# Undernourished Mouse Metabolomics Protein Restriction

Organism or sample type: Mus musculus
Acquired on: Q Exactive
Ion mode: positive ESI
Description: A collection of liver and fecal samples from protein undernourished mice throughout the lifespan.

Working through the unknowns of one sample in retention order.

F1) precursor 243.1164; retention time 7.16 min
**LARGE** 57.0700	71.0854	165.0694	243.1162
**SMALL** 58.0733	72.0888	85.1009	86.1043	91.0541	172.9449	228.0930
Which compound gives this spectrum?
Composition C19H15+; not identified further.

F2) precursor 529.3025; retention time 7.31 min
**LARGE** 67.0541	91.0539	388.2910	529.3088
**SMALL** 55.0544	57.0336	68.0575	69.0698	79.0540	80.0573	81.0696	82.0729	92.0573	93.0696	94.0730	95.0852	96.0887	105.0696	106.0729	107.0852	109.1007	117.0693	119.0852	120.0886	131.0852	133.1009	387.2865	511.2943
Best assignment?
Small ions: 131.0852 C10H11+, 119.0852 C9H11+, 107.0852 C8H11+, 105.0696 C8H9+, 95.0852 C7H11+, 93.0696 C7H9+, 91.0539 C7H7+, 81.0696 C6H9+, 79.0540 C6H7+, 69.0698 C5H9+, 67.0541 C5H7+, 57.0336 C3H5O+, 55.0544 C4H7+. Often a marker: 91.0539 (benzyl or tropylium); isomers are possible.

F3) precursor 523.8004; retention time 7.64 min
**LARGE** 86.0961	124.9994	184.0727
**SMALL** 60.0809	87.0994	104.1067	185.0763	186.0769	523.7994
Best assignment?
Small ions: 104.1067 C5H14NO+, 86.0961 C5H12N+, 60.0809 C3H10N+.

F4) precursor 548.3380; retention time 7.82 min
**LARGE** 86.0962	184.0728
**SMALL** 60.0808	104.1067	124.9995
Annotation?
Small ions: 104.1067 C5H14NO+, 86.0962 C5H12N+, 60.0808 C3H10N+.

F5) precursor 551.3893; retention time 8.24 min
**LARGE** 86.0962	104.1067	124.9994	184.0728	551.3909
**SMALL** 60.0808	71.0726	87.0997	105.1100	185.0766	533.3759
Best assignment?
[M+H]+ of LPC 20:1, C28H56NO7P. The selected precursor is its M+1 isotope peak.

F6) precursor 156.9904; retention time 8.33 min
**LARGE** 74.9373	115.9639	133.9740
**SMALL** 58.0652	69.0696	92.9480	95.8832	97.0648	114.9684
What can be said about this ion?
Reads as inorganic or metal-containing ion.

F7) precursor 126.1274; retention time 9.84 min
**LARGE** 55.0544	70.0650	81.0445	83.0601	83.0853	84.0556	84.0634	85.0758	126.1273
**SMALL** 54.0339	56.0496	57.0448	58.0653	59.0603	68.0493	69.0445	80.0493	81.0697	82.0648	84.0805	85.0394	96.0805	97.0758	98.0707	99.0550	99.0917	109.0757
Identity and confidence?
Ion C8H16N+, likely [M+H]+ of C8H15N; structure open.
